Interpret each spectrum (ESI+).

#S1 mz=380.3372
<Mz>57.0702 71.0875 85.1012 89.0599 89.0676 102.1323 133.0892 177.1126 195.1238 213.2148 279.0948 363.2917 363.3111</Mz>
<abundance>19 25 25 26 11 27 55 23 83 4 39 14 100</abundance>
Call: Likely 3,6,9,12-Tetraoxatetracosan-1-ol, CCCCCCCCCCCCOCCOCCOCCOCCO or a close isomer (C20H42O5, [M+NH4]+). Class: Organooxygen compounds. (p = 0.74). Eluted at 32.6 min.
Chance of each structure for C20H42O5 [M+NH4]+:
  3,6,9,12-Tetraoxatetracosan-1-ol, CCCCCCCCCCCCOCCOCCOCCOCCO, p=74%
  2-[2-[2-[2-(9-methylundecoxy)ethoxy]ethoxy]ethoxy]ethanol, CCC(C)CCCCCCCCOCCOCCOCCOCCO, p=3%
  2-[2-[2-[2-(10-methylundecoxy)ethoxy]ethoxy]ethoxy]ethanol, CC(C)CCCCCCCCCOCCOCCOCCOCCO, p=3%
  other, p=20%

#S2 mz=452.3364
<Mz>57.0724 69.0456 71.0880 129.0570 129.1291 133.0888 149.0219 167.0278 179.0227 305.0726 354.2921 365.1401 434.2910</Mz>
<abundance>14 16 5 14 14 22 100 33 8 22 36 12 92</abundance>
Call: Ion formula C26H46NO5+; adduct and structure open. A better scan would help confirm this. Eluted at 32.8 min.

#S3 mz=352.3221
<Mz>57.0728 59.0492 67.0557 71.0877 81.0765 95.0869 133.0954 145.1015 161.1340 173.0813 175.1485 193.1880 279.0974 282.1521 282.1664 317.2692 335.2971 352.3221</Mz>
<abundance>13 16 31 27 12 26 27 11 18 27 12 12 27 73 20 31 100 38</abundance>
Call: Best ion formula, uncertain: C22H42NO2+. Eluted at 32.9 min.

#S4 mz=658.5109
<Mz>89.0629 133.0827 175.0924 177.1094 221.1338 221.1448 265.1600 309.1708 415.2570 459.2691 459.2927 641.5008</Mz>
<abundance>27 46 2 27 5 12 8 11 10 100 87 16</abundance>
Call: C33H72NO11+; most likely C33H68O11 as [M+NH4]+. No structure assigned. Eluted at 33.0 min.

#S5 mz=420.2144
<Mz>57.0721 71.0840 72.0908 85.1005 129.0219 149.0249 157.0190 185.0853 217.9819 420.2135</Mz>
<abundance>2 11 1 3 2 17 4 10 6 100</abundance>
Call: Tentatively Diethylamino hydroxybenzoyl hexyl benzoate, CCCCCCOC(=O)c1ccccc1C(=O)c1ccc(N(CC)CC)cc1O (C24H31NO4, [M+Na]+). (p = 0.68). Eluted at 33.0 min.
Chance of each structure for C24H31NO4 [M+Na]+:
  Diethylamino hydroxybenzoyl hexyl benzoate, CCCCCCOC(=O)c1ccccc1C(=O)c1ccc(N(CC)CC)cc1O, p=68%
  other, p=32%

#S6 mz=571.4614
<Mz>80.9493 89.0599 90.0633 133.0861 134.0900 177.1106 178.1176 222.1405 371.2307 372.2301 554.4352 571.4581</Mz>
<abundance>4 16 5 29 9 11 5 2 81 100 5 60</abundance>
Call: C29H64NO9+; most likely C29H60O9 as [M+NH4]+. No structure assigned. What was isolated is the M+1 isotope of that ion. (p = 0.85). Eluted at 33.1 min.

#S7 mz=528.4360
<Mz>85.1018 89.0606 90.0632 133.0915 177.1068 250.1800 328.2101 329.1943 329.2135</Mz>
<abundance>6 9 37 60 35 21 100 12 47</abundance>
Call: Best ion formula, uncertain: C27H60NO8+. What was isolated is the M+2 isotope of that ion. Eluted at 33.1 min.

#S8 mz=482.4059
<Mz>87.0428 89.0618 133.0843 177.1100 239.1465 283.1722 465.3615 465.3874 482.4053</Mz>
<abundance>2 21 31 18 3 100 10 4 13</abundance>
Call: Ion formula C25H56NO7+; adduct and structure open. A better scan would help confirm this. Much of the strong signal is not assigned to this ion. Eluted at 33.1 min.

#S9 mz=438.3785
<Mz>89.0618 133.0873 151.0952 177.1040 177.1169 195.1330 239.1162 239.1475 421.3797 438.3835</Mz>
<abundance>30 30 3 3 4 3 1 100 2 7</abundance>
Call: Ion formula C23H52NO6+; adduct and structure open. A better scan would help confirm this. Eluted at 33.1 min.

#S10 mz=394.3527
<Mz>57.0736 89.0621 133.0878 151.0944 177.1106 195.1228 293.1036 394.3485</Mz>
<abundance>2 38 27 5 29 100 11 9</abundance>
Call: Best ion formula, uncertain: C21H48NO5+. The call may need more than this one scan. Eluted at 33.2 min.

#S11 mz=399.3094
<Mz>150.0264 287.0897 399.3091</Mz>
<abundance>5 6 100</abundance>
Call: Best ion formula, uncertain: C21H44NaO5+. This ion alone may not settle the call. Eluted at 33.2 min.

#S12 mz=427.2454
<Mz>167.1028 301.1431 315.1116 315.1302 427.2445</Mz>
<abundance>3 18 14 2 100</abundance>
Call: Ion formula C24H36NaO5+; adduct and structure open. Eluted at 33.2 min.

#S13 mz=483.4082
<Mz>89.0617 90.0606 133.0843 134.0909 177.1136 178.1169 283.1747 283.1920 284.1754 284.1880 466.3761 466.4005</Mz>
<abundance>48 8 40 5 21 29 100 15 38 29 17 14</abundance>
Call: Best ion formula, uncertain: C25H56NO7+. What was isolated is the M+1 isotope of that ion. Eluted at 33.2 min.

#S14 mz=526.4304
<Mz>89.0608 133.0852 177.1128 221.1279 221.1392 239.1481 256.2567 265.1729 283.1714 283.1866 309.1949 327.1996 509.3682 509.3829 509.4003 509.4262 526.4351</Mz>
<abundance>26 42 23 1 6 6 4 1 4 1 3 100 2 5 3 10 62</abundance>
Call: Best ion formula, uncertain: C27H60NO8+. The call may need more than this one scan. Eluted at 33.2 min.

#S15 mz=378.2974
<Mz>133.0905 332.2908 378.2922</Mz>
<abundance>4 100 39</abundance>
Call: Best ion formula, uncertain: C21H41NNaO3+. This ion alone may not settle the call. Eluted at 33.2 min.

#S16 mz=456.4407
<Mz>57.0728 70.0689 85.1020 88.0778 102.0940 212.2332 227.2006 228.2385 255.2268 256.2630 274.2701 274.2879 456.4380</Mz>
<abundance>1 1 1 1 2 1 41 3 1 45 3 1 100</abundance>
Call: Ranked ion formulas (unconfirmed): C28H58NO3+ 0.87. Top candidate: [M+H]+ of C28H57NO3. Eluted at 33.3 min.

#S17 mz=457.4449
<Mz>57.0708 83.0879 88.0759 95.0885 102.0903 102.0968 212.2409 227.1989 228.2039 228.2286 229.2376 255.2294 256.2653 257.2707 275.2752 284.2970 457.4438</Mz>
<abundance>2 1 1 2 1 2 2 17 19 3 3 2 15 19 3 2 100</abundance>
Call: Best ion formula, uncertain: C28H58NO3+. What was isolated is the M+1 isotope of that ion. Eluted at 33.3 min.

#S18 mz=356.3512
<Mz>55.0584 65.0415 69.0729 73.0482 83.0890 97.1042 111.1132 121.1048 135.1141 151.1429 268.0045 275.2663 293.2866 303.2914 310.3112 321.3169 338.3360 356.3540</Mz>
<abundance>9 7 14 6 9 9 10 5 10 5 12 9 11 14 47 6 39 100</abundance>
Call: Ion formula C22H46NO2+; adduct and structure open. Eluted at 33.4 min.

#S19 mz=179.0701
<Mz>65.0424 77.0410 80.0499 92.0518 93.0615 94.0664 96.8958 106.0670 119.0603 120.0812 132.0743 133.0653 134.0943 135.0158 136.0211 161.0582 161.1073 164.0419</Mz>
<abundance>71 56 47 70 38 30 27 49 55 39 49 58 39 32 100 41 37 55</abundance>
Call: Losses from the precursor: CH2O2 to 133.0653. Low-mass fragments fit 119.0603 C7H7N2+. Eluted at 33.4 min.

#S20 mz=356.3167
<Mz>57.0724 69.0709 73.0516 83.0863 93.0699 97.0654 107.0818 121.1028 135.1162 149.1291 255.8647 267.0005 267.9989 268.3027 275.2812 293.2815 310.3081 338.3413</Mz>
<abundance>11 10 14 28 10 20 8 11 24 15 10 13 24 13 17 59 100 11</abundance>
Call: Ion formula C21H42NO3+; adduct and structure open. A better scan would help confirm this. Eluted at 33.4 min.

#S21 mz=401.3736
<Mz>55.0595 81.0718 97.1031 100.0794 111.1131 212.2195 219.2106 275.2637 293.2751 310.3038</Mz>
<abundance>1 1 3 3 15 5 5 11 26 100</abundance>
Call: Best ion formula, uncertain: C23H49N2O3+. A better scan would help confirm this. Much of the strong signal is not assigned to this ion. Eluted at 33.4 min.

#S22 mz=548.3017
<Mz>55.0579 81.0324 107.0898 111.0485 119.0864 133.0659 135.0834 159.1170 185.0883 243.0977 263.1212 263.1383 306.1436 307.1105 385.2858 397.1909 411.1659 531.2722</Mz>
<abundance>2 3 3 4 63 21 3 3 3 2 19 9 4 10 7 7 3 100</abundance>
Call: Low-mass fragments fit 119.0864 C9H11+. Eluted at 33.4 min.

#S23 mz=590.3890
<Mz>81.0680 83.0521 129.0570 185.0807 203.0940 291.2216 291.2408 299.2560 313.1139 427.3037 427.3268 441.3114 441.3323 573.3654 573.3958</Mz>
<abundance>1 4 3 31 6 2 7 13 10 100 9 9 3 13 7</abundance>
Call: Best ion formula, uncertain: C30H56NO10+. (p = 0.66). Eluted at 33.5 min.

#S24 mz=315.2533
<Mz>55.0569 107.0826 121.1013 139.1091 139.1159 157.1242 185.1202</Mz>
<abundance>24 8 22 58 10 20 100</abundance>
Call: Tentatively Dibutyl sebacate, CCCCOC(=O)CCCCCCCCC(=O)OCCCC (C18H34O4, [M+H]+). Eluted at 33.7 min.

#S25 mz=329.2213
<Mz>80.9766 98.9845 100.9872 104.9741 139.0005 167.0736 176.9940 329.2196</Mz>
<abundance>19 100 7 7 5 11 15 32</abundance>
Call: Ion formula C16H35NaO3P+; adduct and structure open. This ion alone may not settle the call. Eluted at 33.7 min.

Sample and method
Source given for the study: vinegar
Instrument: Agilent 5977B,  TripleTOF5600
This injection: material: commercial vinegar
Project: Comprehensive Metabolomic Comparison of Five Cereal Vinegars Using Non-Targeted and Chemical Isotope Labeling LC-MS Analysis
